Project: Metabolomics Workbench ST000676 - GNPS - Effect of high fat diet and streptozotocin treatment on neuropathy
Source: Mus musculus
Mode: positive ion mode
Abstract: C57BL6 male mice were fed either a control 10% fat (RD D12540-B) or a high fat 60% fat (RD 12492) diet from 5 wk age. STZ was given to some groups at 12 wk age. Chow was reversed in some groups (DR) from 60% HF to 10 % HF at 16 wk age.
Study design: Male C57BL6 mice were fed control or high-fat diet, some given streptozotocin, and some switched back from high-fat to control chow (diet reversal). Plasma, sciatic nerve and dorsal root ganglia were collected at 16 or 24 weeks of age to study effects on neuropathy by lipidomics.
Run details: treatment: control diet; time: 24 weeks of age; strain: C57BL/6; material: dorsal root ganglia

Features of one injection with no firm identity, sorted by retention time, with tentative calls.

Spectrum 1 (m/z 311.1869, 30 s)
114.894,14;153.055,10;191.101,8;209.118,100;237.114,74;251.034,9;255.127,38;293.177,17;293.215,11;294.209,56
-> Best ion formula, uncertain: C17H27O5+. A better scan would help confirm this.

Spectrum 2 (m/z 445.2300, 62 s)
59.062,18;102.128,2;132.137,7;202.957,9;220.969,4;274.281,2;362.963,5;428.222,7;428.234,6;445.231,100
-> Fragments with one fitting formula: 132.137 C7H18NO+, 102.128 C6H16N+.

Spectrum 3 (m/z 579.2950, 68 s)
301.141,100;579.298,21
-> Best ion formula, uncertain: C32H44NaO8+. A better scan would help confirm this. (p = 0.88)

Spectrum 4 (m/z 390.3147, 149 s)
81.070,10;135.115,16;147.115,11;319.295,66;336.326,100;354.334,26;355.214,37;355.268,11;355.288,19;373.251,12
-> Fragments with one fitting formula: 81.070 C6H9+.

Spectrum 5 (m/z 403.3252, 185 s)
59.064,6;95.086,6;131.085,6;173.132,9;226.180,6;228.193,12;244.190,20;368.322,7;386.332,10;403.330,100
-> Fragments with one fitting formula: 95.086 C7H11+.

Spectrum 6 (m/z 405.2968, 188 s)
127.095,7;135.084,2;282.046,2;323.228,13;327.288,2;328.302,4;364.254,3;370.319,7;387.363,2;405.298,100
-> Best ion formula, uncertain: C23H42NaO4+. This ion alone may not settle the call.

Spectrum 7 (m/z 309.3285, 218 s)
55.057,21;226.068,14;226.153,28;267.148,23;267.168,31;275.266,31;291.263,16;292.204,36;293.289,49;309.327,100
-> Not annotated.

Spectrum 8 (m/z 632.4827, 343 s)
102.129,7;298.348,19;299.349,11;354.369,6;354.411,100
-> Fragments with one fitting formula: 102.129 C6H16N+. Tentative formulas, best first: C45H62NO+ (68% of fragment height).

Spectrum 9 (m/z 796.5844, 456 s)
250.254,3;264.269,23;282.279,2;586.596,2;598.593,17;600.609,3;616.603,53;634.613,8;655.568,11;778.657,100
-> Best ion formula, uncertain: C45H83NO8P+. A better scan would help confirm this. (p = 0.54).
Peak assignments: 264.269 = C18H34N+; 598.593 = C41H76NO+; 616.603 = C41H78NO2+; 634.613 = C41H80NO3+; 655.568 = C43H75O4+

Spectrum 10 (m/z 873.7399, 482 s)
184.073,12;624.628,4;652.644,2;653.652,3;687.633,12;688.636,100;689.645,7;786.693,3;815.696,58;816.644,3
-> Tentatively the lipid PC O-42:2 (C50H98NO7P, [M+NH4]+). (p = 0.62).
Peak assignments: 184.073 = C5H15NO4P+; 688.636 = C41H87NO4P+; 815.696 = C47H96N2O6P+ (C3H6O lost)

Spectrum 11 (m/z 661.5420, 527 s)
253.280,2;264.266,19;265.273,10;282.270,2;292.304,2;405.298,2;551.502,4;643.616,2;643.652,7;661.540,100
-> Best ion formula, uncertain: C36H73N2O8+. A better scan would help confirm this.

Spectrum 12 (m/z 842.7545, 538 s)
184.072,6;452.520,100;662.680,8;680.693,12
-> Ion C50H100NO8+, likely [M+H]+ of C50H99NO8; structure open. (p = 0.85).
Peak assignments: 452.520 = C31H66N+; 662.680 = C44H88NO2+; 680.693 = C44H90NO3+

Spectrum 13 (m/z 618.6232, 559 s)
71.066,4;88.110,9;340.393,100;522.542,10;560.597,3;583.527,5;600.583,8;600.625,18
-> Tentative formulas, best first: C41H80NO2+ (44% of fragment height).

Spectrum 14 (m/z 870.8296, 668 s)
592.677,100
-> Best ion formula, uncertain: C57H108NO4+. This ion alone may not settle the call. (p = 0.58).
Peak assignments: 592.677 = C41H86N+
